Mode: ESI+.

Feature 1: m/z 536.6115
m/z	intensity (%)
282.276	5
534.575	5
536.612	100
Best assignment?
Tentative composition C37H78N+. A better scan would help confirm this. Eluted at 755 s.

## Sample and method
Acquired on: maXis
Study design: Untargeted metabolomics survey of many fruits, vegetables and herbs as part of the Global FoodOmics project. Each food item is extracted with ethanol and profiled by LC-MS/MS, with solvent blanks between samples.
This injection: method: solvent blank; run type: blank
Title: GFOP - Food - Plate2 fruit vegetable
Accession: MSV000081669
